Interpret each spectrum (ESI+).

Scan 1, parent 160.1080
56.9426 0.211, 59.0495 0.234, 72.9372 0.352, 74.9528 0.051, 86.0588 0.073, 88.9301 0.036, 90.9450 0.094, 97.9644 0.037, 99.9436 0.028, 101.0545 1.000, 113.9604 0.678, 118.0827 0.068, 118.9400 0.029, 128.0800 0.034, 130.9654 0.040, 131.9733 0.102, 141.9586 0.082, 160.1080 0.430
Ion formula C6H14N3O2+; adduct and structure open. A better scan would help confirm this. Some main peaks are unassigned, so the spectrum may be mixed. tR 129 s.

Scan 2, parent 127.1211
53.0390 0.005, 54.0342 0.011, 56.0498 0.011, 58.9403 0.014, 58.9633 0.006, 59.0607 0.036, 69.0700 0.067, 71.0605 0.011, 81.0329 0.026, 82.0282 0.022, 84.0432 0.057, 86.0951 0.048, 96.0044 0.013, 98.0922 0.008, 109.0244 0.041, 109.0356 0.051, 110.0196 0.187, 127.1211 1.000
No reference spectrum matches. No confident formula. Low-mass fragments fit 71.0605 C3H7N2+. tR 130 s.

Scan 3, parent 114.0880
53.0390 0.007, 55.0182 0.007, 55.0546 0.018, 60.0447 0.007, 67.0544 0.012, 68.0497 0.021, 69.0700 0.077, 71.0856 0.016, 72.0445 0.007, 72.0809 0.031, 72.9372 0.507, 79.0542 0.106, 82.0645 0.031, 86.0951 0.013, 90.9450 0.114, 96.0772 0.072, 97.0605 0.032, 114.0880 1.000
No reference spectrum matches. No confident formula. Mass differences fit H2O to 96.0772. tR 130 s.

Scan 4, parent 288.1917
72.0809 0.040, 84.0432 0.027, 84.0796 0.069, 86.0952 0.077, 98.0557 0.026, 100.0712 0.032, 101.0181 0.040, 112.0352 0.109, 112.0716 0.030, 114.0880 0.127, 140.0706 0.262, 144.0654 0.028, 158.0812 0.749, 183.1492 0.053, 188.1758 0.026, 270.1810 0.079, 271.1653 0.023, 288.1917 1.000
Tentatively N1-succinyl,N8-acetylspermidine, CC(=O)NCCCCNCCCNC(=O)CCC(=O)O (C13H25N3O4, [M+H]+). Estimated probability 0.60. tR 132 s.
Peak assignments: 72.0809 = C4H10N+; 84.0796 = C5H10N+; 86.0952 = C5H12N+; 140.0706 = C7H10NO2+; 158.0812 = C7H12NO3+; 183.1492 = C10H19N2O+; 270.1810 = C13H24N3O3+; 288.1917 = C13H26N3O4+ precursor
Chance of each structure for C13H25N3O4 [M+H]+: N1-succinyl,N8-acetylspermidine, CC(=O)NCCCCNCCCNC(=O)CCC(=O)O (0.60); N1-acetyl,N8-succinylspermidine, CC(=O)NCCCNCCCCNC(=O)CCC(=O)O (0.10); other (0.30)

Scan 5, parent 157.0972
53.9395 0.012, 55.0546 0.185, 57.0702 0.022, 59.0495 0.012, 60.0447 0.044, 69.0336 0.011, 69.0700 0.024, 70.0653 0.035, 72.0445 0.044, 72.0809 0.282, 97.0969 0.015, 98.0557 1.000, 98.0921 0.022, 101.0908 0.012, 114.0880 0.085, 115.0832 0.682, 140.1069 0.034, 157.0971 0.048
Ion formula C7H13N2O2+; adduct and structure open. May be an in-source fragment. Some main peaks are unassigned, so the spectrum may be mixed. tR 133 s.

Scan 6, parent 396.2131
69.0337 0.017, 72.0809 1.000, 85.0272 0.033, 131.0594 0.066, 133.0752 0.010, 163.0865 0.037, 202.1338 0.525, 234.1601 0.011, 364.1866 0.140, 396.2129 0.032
Best ion formula, uncertain: C19H30N3O6+. Estimated probability 0.65. tR 133 s.
Peak assignments: 72.0809 = C4H10N+; 131.0594 = C8H7N2+; 202.1338 = C12H16N3+; 396.2129 = C19H30N3O6+ precursor

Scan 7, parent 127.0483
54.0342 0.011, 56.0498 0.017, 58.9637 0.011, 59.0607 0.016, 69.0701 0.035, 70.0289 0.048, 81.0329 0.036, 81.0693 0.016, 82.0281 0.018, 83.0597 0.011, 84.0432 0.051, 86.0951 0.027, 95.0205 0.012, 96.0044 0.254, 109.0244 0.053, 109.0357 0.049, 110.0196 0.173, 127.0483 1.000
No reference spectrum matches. No confident formula. Mass differences fit HNCO to 84.0432. Low-mass fragments fit 82.0281 C4H4NO+, 81.0329 C5H5O+. tR 134 s.

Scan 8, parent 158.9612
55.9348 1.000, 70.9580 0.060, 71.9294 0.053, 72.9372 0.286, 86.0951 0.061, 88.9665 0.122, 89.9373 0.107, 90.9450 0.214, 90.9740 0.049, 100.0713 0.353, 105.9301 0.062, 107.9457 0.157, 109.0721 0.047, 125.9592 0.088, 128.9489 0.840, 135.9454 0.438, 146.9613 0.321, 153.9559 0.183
Reads as inorganic or metal-containing ion. Estimated probability 0.80. tR 135 s.

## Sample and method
Organism: Caenorhabditis elegans
Acquired on: Q Exactive HF
Study design: Comparative metabolomics of C. elegans mutants lacking lysosome-related organelles (glo-1) or carboxylesterases (cest genes) against wild type, to find which modular ascarosides and glucosides depend on them. Worm body (endo) and spent medium (exo) extracts were analysed.
Material: spent medium (exo-metabolome)
Method: positive ion mode
Genotype: cest-33 mutant
Project: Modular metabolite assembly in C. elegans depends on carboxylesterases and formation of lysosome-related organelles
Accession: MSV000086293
